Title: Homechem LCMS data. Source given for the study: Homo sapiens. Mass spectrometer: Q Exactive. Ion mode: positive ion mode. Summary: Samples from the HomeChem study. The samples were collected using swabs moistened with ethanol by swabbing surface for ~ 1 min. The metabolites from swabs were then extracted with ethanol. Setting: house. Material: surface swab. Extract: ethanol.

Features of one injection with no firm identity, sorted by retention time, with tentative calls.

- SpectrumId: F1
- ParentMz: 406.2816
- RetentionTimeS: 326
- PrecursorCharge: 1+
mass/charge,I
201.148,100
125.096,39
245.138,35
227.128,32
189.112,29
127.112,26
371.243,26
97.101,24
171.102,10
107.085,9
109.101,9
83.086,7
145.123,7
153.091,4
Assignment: Ion formula probably C20H40NO7+.
Peak assignments: 83.086 C6H11+; 97.101 C7H13+; 107.085 C8H11+; 109.101 C8H13+; 127.112 C8H15O+; 145.123 C8H17O2+; 153.091 C9H13O2+; 171.102 C9H15O3+; 189.112 C9H17O4+; 201.148 C11H21O3+; 245.138 C12H21O5+ loss of C8H19NO2; 371.243 C20H35O6+ loss of H2O + NH3

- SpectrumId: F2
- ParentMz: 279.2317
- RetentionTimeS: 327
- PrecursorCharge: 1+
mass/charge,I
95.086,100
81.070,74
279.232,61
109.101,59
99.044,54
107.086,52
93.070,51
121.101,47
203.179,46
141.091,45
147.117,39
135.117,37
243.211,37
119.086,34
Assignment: Probably FA 18:3, C18H30O2, as [M+H]+. Estimated probability 0.79.
Peak assignments: 81.070 C6H9+ loss of C12H22O2; 93.070 C7H9+ loss of C11H22O2; 95.086 C7H11+ loss of C11H20O2; 99.044 C5H7O2+ loss of C13H24; 107.086 C8H11+ loss of C10H20O2; 109.101 C8H13+ loss of C10H18O2; 119.086 C9H11+ loss of C9H20O2; 135.117 C10H15+ loss of C8H16O2; 141.091 C8H13O2+ loss of C10H18; 147.117 C11H15+ loss of C7H16O2; 203.179 C15H23+ loss of C3H8O2; 243.211 C18H27+ loss of 2 H2O; 279.232 precursor

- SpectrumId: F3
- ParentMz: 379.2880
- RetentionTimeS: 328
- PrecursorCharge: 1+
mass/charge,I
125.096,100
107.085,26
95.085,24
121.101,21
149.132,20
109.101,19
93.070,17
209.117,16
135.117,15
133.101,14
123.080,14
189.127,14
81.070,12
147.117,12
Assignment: Candidate ion formulas, none certain: C20H43O4S+ (91% of fragment height). The first would be C20H42O4S as [M+H]+. If C20H43O4S+: peaks explained: 149.132 C11H17+, 147.117 C11H15+, 135.117 C10H15+, 109.101 C8H13+, 107.085 C8H11+, 95.085 C7H11+, 93.070 C7H9+, 81.070 C6H9+.

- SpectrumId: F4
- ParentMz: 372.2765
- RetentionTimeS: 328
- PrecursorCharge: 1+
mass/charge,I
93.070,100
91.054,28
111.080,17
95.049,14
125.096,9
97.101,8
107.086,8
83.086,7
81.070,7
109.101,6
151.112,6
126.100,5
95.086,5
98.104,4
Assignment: C20H38NO5+; most likely C20H34O5 as [M+NH4]+. No structure assigned. Estimated probability 0.82.
Peak assignments: 81.070 C6H9+; 83.086 C6H11+; 91.054 C7H7+; 93.070 C7H9+; 95.049 C6H7O+; 95.086 C7H11+; 97.101 C7H13+; 107.086 C8H11+; 109.101 C8H13+; 111.080 C7H11O+; 151.112 C10H15O+

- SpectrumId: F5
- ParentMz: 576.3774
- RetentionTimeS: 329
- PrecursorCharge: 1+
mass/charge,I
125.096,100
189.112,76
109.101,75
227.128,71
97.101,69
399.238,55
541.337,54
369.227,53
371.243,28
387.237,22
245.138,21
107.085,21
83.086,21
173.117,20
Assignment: Ion formula probably C29H54NO10+.
Peak assignments: 83.086 C6H11+; 97.101 C7H13+; 107.085 C8H11+; 109.101 C8H13+; 173.117 C9H17O3+; 189.112 C9H17O4+; 227.128 C12H19O4+; 245.138 C12H21O5+; 369.227 C20H33O6+; 371.243 C20H35O6+; 387.237 C20H35O7+ loss of C9H19NO3; 399.238 C21H35O7+ loss of C8H19NO3; 541.337 C29H49O9+ loss of H2O + NH3

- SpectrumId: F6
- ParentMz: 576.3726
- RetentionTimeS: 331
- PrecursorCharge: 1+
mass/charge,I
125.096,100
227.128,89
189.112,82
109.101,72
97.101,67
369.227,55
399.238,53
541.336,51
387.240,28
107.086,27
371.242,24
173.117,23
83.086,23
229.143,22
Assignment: Ion formula probably C29H54NO10+.
Peak assignments: 83.086 C6H11+; 97.101 C7H13+; 107.086 C8H11+; 109.101 C8H13+; 173.117 C9H17O3+; 189.112 C9H17O4+; 227.128 C12H19O4+; 229.143 C12H21O4+; 369.227 C20H33O6+; 371.242 C20H35O6+; 399.238 C21H35O7+ loss of C8H19NO3; 541.336 C29H49O9+ loss of H2O + NH3

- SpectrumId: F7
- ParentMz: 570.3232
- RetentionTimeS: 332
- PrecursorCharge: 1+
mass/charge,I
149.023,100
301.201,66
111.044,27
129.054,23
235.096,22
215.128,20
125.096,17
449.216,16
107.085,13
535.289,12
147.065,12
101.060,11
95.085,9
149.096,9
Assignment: Candidate ion formulas, none certain: C36H44NO5+ (91% of fragment height). Small ions: 149.096 C10H13O+, 129.054 C6H9O3+, 111.044 C6H7O2+, 107.085 C8H11+, 101.060 C5H9O2+, 95.085 C7H11+.

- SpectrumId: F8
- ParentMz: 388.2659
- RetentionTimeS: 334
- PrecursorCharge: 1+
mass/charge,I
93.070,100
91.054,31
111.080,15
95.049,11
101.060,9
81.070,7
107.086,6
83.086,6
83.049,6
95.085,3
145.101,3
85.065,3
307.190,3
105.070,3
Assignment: Small ions: 111.080 C7H11O+, 107.086 C8H11+, 101.060 C5H9O2+, 95.049 C6H7O+, 93.070 C7H9+, 91.054 C7H7+, 83.086 C6H11+, 83.049 C5H7O+, 81.070 C6H9+. Commonly read as 91.054 (benzyl or tropylium), though other structures fit.

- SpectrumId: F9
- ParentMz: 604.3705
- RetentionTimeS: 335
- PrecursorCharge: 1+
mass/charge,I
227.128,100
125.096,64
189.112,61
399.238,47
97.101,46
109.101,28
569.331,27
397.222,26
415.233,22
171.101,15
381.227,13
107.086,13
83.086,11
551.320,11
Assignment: Ion formula probably C30H54NO11+.
Peak assignments: 83.086 C6H11+; 97.101 C7H13+; 107.086 C8H11+; 109.101 C8H13+; 171.101 C9H15O3+; 189.112 C9H17O4+; 227.128 C12H19O4+; 381.227 C21H33O6+; 397.222 C21H33O7+; 399.238 C21H35O7+; 415.233 C21H35O8+ loss of C9H19NO3; 551.320 C30H47O9+ loss of 2 H2O + NH3; 569.331 C30H49O10+ loss of H2O + NH3

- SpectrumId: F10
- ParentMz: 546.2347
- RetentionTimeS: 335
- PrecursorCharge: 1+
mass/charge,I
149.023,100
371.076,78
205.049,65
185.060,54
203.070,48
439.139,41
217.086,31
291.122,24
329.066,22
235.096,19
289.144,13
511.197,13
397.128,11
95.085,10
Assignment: Candidate ion formulas, none certain: C28H36NO10+ (93% of fragment height). Neutral losses: H2O + NH3 to 511.197. Small ions: 95.085 C7H11+.

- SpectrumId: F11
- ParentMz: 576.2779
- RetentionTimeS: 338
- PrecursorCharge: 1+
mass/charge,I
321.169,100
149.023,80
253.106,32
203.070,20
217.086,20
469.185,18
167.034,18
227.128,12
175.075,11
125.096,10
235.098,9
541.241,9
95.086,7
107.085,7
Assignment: C30H42NO10+; most likely C30H38O10 as [M+NH4]+. No structure assigned. Estimated probability 0.76.
Peak assignments: 95.086 C7H11+; 107.085 C8H11+; 149.023 C8H5O3+; 167.034 C8H7O4+; 175.075 C11H11O2+; 203.070 C12H11O3+; 217.086 C13H13O3+; 227.128 C12H19O4+; 253.106 C13H17O5+; 321.169 C18H25O5+; 541.241 C30H37O9+ loss of H2O + NH3

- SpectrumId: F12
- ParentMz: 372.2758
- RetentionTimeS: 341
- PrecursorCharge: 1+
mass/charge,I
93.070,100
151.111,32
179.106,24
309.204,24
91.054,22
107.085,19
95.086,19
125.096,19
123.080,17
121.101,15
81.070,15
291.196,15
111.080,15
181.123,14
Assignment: C20H38NO5+; most likely C20H34O5 as [M+NH4]+. No structure assigned. A better scan would help confirm this. Estimated probability 0.71.
Peak assignments: 81.070 C6H9+; 91.054 C7H7+; 93.070 C7H9+; 95.086 C7H11+; 107.085 C8H11+; 111.080 C7H11O+; 151.111 C10H15O+; 179.106 C11H15O2+ loss of C9H23NO3; 181.123 C11H17O2+ loss of C9H21NO3; 291.196 C18H27O3+ loss of C2H11NO2

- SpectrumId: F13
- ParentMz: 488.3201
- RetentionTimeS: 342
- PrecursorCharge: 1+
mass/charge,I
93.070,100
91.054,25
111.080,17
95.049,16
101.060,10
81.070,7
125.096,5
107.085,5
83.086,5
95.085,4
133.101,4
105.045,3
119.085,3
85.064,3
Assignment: Candidate ion formulas, none certain: C25H46NO8+ (94% of fragment height). Small ions: 111.080 C7H11O+, 101.060 C5H9O2+, 95.049 C6H7O+, 93.070 C7H9+, 91.054 C7H7+, 81.070 C6H9+. Commonly read as 91.054 (benzyl or tropylium), though other structures fit.

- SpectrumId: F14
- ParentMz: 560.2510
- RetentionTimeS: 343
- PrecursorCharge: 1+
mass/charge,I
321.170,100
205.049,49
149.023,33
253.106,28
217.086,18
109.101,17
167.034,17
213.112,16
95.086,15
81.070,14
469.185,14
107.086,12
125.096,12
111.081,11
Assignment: Candidate ion formulas, none certain: C29H38NO10+ (100% of fragment height). Small ions: 111.081 C7H11O+, 109.101 C8H13+, 107.086 C8H11+, 95.086 C7H11+, 81.070 C6H9+.

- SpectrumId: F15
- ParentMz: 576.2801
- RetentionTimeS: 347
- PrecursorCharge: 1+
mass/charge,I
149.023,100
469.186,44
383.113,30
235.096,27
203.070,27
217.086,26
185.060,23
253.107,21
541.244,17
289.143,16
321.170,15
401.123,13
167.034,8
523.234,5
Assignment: Ion formula probably C30H42NO10+. A better scan would help confirm this. Estimated probability 0.73.
Peak assignments: 149.023 C8H5O3+; 167.034 C8H7O4+; 185.060 C12H9O2+; 203.070 C12H11O3+; 217.086 C13H13O3+; 235.096 C13H15O4+; 253.107 C13H17O5+; 289.143 C17H21O4+; 321.170 C18H25O5+; 401.123 C21H21O8+ loss of C9H21NO2; 523.234 C30H35O8+ loss of 2 H2O + NH3; 541.244 C30H37O9+ loss of H2O + NH3

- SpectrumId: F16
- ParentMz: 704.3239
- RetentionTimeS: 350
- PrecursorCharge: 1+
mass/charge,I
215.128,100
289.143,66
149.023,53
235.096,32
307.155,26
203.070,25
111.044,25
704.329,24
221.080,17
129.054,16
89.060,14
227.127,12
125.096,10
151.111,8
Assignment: Candidate ion formulas, none certain: C43H46NO8+ (100% of fragment height). Small ions: 129.054 C6H9O3+, 111.044 C6H7O2+, 89.060 C4H9O2+.

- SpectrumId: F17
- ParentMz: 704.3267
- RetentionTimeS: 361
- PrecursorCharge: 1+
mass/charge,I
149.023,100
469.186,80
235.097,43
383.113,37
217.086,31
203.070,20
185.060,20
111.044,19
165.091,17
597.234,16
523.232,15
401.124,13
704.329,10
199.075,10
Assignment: Candidate ion formulas, none certain: C36H50NO13+ (93% of fragment height). Small ions: 111.044 C6H7O2+.

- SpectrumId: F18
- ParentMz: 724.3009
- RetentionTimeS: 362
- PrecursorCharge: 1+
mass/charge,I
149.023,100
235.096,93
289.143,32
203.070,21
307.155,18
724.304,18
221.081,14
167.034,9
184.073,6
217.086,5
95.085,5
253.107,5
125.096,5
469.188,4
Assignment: Candidate ion formulas, none certain: C31H50NO18+ (94% of fragment height). The first would be C31H46O18 as [M+NH4]+. If C31H50NO18+: peaks explained: 307.155 C17H23O5+, 289.143 C17H21O4+, 253.107 C13H17O5+, 235.096 C13H15O4+, 221.081 C12H13O4+, 217.086 C13H13O3+, 203.070 C12H11O3+, 167.034 C8H7O4+, 149.023 C8H5O3+, 95.085 C7H11+.

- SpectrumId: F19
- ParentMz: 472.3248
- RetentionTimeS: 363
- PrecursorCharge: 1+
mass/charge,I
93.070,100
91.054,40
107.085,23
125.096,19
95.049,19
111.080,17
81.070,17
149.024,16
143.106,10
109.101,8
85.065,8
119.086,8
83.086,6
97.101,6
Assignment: Ion formula probably C25H46NO7+. Estimated probability 0.62.
Peak assignments: 81.070 C6H9+; 83.086 C6H11+; 85.065 C5H9O+; 91.054 C7H7+; 93.070 C7H9+; 95.049 C6H7O+; 97.101 C7H13+; 107.085 C8H11+; 109.101 C8H13+; 111.080 C7H11O+; 119.086 C9H11+; 143.106 C8H15O2+; 149.024 C8H5O3+

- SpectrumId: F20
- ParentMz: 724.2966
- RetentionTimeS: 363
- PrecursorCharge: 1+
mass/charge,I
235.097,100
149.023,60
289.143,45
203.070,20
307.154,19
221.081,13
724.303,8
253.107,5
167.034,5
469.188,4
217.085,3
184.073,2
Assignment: Candidate ion formulas, none certain: C38H46NO13+ (92% of fragment height).

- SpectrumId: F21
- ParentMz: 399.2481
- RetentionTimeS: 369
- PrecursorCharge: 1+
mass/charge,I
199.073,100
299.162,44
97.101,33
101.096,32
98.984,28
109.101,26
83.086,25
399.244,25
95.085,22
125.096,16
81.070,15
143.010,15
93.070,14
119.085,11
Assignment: [M+H]+ of C18H39O7P, probably Tri(butoxyethyl)phosphate, CCCCOCCOP(=O)(OCCOCCCC)OCCOCCCC. Class: Organic phosphoric acids and derivatives. Estimated probability 0.88.
Possible structures for C18H39O7P [M+H]+ (probability): Tri(butoxyethyl)phosphate, CCCCOCCOP(=O)(OCCOCCCC)OCCOCCCC: 0.88; not listed: 0.12
Peak assignments: 81.070 C6H9+; 83.086 C6H11+; 93.070 C7H9+; 95.085 C7H11+; 97.101 C7H13+; 98.984 H4O4P+; 101.096 C6H13O+; 109.101 C8H13+; 119.085 C9H11+; 143.010 C2H8O5P+; 199.073 C6H16O5P+; 299.162 C12H28O6P+ loss of C6H12O

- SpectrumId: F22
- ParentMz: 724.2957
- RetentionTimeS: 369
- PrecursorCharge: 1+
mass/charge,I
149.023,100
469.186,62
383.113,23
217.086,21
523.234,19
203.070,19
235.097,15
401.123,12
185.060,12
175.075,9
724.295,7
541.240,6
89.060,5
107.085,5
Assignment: Candidate ion formulas, none certain: C38H46NO13+ (97% of fragment height). Small ions: 89.060 C4H9O2+.

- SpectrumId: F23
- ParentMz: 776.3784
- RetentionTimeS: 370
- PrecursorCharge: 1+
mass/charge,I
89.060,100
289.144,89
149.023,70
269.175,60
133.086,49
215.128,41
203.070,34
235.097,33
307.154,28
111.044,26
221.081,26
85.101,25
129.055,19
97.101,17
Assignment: Small ions: 129.055 C6H9O3+, 111.044 C6H7O2+, 97.101 C7H13+, 89.060 C4H9O2+, 85.101 C6H13+. Commonly read as 89.060 (polyethylene glycol unit), though other structures fit.

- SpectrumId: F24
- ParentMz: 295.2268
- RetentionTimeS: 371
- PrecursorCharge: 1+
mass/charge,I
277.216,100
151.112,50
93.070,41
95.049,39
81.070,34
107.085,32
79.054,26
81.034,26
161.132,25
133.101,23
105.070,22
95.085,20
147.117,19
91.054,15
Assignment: C18H31O3+; most likely C18H30O3 as [M+H]+. No structure assigned. Class: Fatty Acyls. Estimated probability 0.97.
Peak assignments: 79.054 C6H7+; 81.034 C5H5O+; 81.070 C6H9+; 91.054 C7H7+; 93.070 C7H9+; 95.049 C6H7O+; 95.085 C7H11+; 105.070 C8H9+ loss of C10H22O3; 107.085 C8H11+ loss of C10H20O3; 147.117 C11H15+ loss of C7H16O3; 151.112 C10H15O+ loss of C8H16O2; 161.132 C12H17+ loss of C6H14O3; 277.216 C18H29O2+ loss of H2O

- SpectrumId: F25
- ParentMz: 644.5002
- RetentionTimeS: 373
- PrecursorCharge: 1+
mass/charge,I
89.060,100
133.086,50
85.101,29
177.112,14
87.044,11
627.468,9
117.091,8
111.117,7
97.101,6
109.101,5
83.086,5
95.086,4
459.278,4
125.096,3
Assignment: Small ions: 117.091 C6H13O2+, 111.117 C8H15+, 109.101 C8H13+, 97.101 C7H13+, 89.060 C4H9O2+, 87.044 C4H7O2+, 85.101 C6H13+. Commonly read as 89.060 (polyethylene glycol unit), though other structures fit.

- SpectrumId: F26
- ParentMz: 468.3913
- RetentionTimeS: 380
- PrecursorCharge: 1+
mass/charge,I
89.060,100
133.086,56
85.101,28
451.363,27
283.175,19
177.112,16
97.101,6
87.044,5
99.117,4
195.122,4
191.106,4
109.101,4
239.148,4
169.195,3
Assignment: C24H54NO7+; most likely C24H50O7 as [M+NH4]+. No structure assigned. Class: Organooxygen compounds. Estimated probability 0.81.
Possible structures for C24H50O7 [M+NH4]+ (probability): Hexaethylene glycol monododecyl ether, CCCCCCCCCCCCOCCOCCOCCOCCOCCOCCO: 0.38; CCCCCCCCCCC(C)OCCOCCOCCOCCOCCOCCO (in silico): 0.05; not listed: 0.57
Peak assignments: 85.101 C6H13+; 87.044 C4H7O2+; 97.101 C7H13+; 99.117 C7H15+; 283.175 C12H27O7+ loss of C12H27N; 451.363 C24H51O7+ loss of NH3

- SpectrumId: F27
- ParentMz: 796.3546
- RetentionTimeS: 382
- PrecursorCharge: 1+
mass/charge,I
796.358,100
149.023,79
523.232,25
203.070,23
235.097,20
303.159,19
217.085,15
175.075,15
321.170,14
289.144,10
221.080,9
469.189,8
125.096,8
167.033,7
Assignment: Unassigned.

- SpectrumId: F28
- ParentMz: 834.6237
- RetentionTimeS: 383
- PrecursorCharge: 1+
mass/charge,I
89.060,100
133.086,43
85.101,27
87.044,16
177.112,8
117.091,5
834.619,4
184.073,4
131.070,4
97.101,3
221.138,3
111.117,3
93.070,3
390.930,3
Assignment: Small ions: 117.091 C6H13O2+, 89.060 C4H9O2+, 87.044 C4H7O2+, 85.101 C6H13+. Commonly read as 89.060 (polyethylene glycol unit), though other structures fit.

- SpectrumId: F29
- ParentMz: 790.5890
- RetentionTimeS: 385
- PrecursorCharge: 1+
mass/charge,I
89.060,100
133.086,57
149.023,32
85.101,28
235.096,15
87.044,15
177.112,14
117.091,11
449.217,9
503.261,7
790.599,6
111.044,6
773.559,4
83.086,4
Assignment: Ion formula probably C39H84NO14+. A better scan would help confirm this. Estimated probability 0.72.
Possible structures for C39H80O14 [M+NH4]+ (probability): CCCCCCCCCCCCCOCCOCCOCCOCCOCCOCCOCCOCCOCCOCCOCCOCCOCCO: 0.19; not listed: 0.81
Peak assignments: 83.086 C6H11+; 85.101 C6H13+; 87.044 C4H7O2+; 89.060 C4H9O2+; 111.044 C6H7O2+; 117.091 C6H13O2+; 149.023 C8H5O3+; 177.112 C8H17O4+; 235.096 C13H15O4+; 773.559 C39H81O14+ loss of NH3
